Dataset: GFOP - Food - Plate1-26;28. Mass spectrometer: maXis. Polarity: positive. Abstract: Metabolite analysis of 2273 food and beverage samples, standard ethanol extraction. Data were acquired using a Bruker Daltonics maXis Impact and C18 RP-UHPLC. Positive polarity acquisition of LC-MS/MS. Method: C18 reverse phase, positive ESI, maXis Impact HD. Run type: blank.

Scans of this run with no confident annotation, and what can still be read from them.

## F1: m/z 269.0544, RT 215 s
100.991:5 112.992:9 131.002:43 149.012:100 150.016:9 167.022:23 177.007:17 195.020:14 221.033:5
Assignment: Reads as metal adduct ion.

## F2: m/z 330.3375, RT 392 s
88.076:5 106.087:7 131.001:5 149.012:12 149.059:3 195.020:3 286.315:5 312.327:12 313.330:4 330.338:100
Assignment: Ion formula C20H44NO2+; adduct and structure open.

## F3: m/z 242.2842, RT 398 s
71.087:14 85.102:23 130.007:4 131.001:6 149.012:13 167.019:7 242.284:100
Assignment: Ion formula C16H36N+; adduct and structure open.

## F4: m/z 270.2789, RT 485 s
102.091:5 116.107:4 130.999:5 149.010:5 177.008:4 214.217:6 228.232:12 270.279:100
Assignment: Ion C17H36NO+, likely [M+H]+ of C17H35NO; structure open.
Candidates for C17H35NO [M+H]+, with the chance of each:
  N-propyltetradecanamide, CCCCCCCCCCCCCC(=O)NCCC (0.20)
  N-(propan-2-yl)tetradecanamide, CCCCCCCCCCCCCC(=O)NC(C)C (0.12)
  Capsi-amide, CC(=O)NCCCCCCCCCCCCC(C)C (0.10)
  N-butyltridecanamide, CCCCCCCCCCCCC(=O)NCCCC (0.05)
  N-dodecylpentanamide, CCCCCCCCCCCCNC(=O)CCCC (0.05)
  none of these (0.48)
Fragment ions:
  270.279 precursor
  228.232 C14H30NO+ (loss of C3H6)
  214.217 C13H28NO+ (loss of C4H8)
  116.107 C6H14NO+
  102.091 C5H12NO+

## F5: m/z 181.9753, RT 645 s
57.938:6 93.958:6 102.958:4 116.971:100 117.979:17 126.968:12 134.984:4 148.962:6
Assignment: Reads as inorganic or metal-containing ion.
